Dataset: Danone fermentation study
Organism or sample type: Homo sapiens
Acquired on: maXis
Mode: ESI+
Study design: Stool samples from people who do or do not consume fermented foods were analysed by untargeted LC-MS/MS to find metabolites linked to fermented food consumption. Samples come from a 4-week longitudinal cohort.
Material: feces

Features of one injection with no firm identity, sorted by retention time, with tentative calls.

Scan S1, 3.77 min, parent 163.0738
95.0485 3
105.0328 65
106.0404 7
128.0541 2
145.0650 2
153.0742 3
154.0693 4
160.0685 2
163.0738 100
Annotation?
Ion formula probably C8H12NaO2+. This scan alone may not settle the call.

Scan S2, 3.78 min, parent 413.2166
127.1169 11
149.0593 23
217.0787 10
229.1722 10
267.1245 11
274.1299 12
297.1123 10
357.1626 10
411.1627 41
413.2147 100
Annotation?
Ion formula probably C19H34NaO8+. This ion alone may not settle the call.

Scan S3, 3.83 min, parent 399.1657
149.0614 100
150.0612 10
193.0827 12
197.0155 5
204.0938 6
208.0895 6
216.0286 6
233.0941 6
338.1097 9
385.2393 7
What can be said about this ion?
Ion formula probably C19H27O9+. This scan alone may not settle the call. Much of the strong signal is not assigned to this ion.

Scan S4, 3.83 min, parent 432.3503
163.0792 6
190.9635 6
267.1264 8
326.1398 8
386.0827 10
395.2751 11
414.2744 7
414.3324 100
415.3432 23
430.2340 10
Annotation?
No confident match or formula.

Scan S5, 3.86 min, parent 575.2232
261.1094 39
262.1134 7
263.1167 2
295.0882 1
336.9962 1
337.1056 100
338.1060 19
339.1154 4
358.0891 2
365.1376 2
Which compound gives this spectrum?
Ion formula probably C31H36NaO9+.
Assigned peaks: 261.1094 C13H18NaO4+

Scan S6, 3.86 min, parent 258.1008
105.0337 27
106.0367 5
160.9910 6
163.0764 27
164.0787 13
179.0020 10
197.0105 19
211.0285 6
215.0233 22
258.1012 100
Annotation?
Likely calcium adduct ion: CaC10H20NO4+.

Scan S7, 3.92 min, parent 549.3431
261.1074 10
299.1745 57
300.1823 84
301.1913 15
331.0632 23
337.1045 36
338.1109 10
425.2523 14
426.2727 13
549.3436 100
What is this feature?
Likely formula C32H44N4O4 ([M+H]+, ion C32H45N4O4+). This scan alone may not settle the call.
Assigned peaks: 299.1745 C18H23N2O2+; 300.1823 C18H24N2O2+•; 301.1913 C18H25N2O2+; 337.1045 C18H15N3O4+•; 425.2523 C24H33N4O3+ loss of C8H12O; 426.2727 C25H36N3O3+ loss of C7H9NO; 549.3436 precursor

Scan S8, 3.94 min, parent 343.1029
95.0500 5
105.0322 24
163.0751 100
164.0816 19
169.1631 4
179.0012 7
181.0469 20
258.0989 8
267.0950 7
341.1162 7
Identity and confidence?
Likely formula C15H20O10 ([M+H-H2O]+, ion C15H19O9+). This scan alone may not settle the call.
Ranked candidates for C15H20O10 [M+H-H2O]+: COc1cc(C(=O)OCC2OC(O)C(O)C(O)C2O)cc(OC)c1O 42%; Benzoic acid + 1O, 2MeO, O-Hex, COc1cc(C(=O)OC2OC(CO)C(O)C(O)C2O)cc(OC)c1O 8%; COc1cc(C(=O)OC2C(O)OC(CO)C(O)C2O)cc(OC)c1O 4%; COc1cc(C(=O)OCC(O)C(O)C(O)C(O)C=O)cc(OC)c1O (in silico) 3%; not listed 43%
Assigned peaks: 163.0751 C10H11O2+ loss of C5H8O7

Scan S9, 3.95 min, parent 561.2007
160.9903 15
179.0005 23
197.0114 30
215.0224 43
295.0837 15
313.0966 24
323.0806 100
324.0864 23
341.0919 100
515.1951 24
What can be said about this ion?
Ion formula probably C29H29F4N2O5+. This scan alone may not settle the call.
Assigned peaks: 215.0224 C8H6FNO5+•; 515.1951 C28H27F4N2O3+ loss of CH2O2

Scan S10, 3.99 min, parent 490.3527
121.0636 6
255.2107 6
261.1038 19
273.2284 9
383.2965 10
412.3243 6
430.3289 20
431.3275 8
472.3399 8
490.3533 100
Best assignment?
Ion formula probably C29H48NO5+.

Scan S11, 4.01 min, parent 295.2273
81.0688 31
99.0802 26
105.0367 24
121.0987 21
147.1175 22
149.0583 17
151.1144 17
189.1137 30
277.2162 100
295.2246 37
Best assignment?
Composition C18H31O3+; not identified further.

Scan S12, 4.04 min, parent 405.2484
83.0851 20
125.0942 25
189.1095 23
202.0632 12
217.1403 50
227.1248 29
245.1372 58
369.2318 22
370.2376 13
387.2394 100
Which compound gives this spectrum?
Composition C20H37O8+; not identified further. This scan alone may not settle the call.

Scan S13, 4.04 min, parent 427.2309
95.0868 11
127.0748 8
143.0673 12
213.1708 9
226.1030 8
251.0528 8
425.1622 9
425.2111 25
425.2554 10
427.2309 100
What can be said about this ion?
Ion formula probably C20H36NaO8+. This ion alone may not settle the call.

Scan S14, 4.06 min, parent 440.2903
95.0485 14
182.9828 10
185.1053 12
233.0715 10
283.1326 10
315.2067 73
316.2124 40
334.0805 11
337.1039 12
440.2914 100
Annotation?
Likely formula C26H37N3O3 ([M+H]+, ion C26H38N3O3+). This scan alone may not settle the call.
Assigned peaks: 95.0485 C6H7O+; 233.0715 C15H9N2O+; 283.1326 C18H19O3+ loss of C8H19N3; 315.2067 C19H27N2O2+ loss of C7H11NO; 316.2124 C19H28N2O2+•; 440.2914 precursor

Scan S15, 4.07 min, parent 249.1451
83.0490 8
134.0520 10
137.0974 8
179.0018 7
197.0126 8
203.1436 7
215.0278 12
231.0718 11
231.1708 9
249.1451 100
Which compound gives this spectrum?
Composition C13H22NaO3+; not identified further. This ion alone may not settle the call.

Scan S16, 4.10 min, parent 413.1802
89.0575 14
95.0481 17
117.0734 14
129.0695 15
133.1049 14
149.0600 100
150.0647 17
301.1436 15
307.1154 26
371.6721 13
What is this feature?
Ion formula probably C21H25N4O5+. This scan alone may not settle the call.
Assigned peaks: 129.0695 C10H9+; 149.0600 C9H9O2+; 307.1154 C14H17N3O5+•

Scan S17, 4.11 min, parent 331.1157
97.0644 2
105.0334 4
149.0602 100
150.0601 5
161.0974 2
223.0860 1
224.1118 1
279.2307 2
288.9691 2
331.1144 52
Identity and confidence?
Ion formula probably C16H20NaO6+. This scan alone may not settle the call.
Assigned peaks: 149.0602 C9H9O2+ loss of C7H11NaO4; 331.1144 precursor

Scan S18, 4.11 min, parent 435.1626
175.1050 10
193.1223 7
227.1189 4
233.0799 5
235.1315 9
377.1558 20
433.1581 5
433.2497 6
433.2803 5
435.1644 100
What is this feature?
Ion formula probably C20H28NaO9+. This scan alone may not settle the call.

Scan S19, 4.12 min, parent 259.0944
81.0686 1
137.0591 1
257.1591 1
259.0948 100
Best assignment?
Ion formula probably C13H16NaO4+. This scan alone may not settle the call.

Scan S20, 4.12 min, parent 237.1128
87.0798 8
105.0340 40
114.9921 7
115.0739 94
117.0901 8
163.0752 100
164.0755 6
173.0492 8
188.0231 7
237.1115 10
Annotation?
Likely formula C13H16O4 ([M+H]+, ion C13H17O4+). This scan alone may not settle the call.
Assigned peaks: 87.0798 C5H11O+ loss of C8H6O3; 105.0340 C7H5O+ loss of C6H12O3; 117.0901 C6H13O2+ loss of C7H4O2; 163.0752 C10H11O2+ loss of C3H6O2; 237.1115 precursor

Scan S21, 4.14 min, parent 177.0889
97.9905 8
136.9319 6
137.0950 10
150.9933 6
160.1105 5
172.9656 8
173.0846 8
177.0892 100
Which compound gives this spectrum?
Ion formula probably C9H14NaO2+. This scan alone may not settle the call.

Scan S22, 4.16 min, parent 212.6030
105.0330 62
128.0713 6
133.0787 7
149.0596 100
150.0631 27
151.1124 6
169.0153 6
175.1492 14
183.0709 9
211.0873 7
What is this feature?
No annotation.

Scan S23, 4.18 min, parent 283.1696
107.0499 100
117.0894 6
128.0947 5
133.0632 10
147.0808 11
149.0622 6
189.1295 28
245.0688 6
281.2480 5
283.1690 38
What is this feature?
Likely formula C19H22O2 ([M+H]+, ion C19H23O2+). This scan alone may not settle the call.
Assigned peaks: 107.0499 C7H7O+ loss of C12H16O; 147.0808 C10H11O+ loss of C9H12O; 283.1690 precursor

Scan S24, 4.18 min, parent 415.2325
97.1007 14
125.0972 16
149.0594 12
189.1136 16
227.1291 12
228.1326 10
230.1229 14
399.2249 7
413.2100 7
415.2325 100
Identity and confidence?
Composition C21H35O8+; not identified further. This scan alone may not settle the call.

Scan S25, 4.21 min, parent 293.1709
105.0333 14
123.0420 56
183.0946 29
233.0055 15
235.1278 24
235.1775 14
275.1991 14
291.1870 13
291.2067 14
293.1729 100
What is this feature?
Ion formula probably C15H26NaO4+. This scan alone may not settle the call.

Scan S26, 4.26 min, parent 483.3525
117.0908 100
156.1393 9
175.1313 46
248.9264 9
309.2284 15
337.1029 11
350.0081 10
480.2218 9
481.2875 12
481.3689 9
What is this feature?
[M+H]+ of C24H50O9; best candidate, uncertain: PPG (8), CC(O)COC(C)COC(C)COC(C)COC(C)COC(C)COC(C)COC(C)CO. Class: Organooxygen compounds.
Ranked candidates for C24H50O9 [M+H]+: PPG (8), CC(O)COC(C)COC(C)COC(C)COC(C)COC(C)COC(C)COC(C)CO 60%; CC(O)COC(C)COC(C)COC(C)COCC(C)OCC(C)OCC(C)OCC(C)O 9%; not listed 31%
Assigned peaks: 117.0908 C6H13O2+; 309.2284 C15H33O6+ loss of C9H18O3

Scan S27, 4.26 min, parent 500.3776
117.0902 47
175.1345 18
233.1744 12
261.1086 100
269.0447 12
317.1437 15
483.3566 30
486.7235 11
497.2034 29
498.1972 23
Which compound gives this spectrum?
Ion formula probably C24H54NO9+. This scan alone may not settle the call. Much of the strong signal is not assigned to this ion.

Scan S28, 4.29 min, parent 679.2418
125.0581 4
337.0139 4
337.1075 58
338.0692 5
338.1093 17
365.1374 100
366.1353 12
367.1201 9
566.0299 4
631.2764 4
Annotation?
Likely formula C35H34N8O5S ([M+H]+, ion C35H35N8O5S+). This scan alone may not settle the call.
Ranked candidates for C35H34N8O5S [M+H]+: [C-]#[N+]C(=Cc1cc2c(s1)-c1ccc(N(C)CCOC(=O)NCc3ccc(COc4nc(N)nc5nc[nH]c45)cc3)cc1C2(C)C)C(=O)OC 20%; COC(=O)C(C#N)=Cc1cc2c(s1)-c1ccc(N(C)CCOC(=O)NCc3ccc(COc4nc(N)nc5nc[nH]c45)cc3)cc1C2(C)C 11%; not listed 69%

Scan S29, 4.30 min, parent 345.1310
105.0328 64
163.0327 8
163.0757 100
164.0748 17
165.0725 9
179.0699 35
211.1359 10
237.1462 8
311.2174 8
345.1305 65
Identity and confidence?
Ion formula probably C17H22NaO6+.
Assigned peaks: 105.0328 C7H5O+; 163.0757 C10H11O2+ loss of C7H11NaO4; 179.0699 C10H11O3+ loss of C7H11NaO3; 345.1305 precursor

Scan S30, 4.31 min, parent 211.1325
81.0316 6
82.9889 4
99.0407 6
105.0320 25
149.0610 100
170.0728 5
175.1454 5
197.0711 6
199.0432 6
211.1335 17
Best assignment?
Composition C12H19O3+; not identified further. This scan alone may not settle the call.
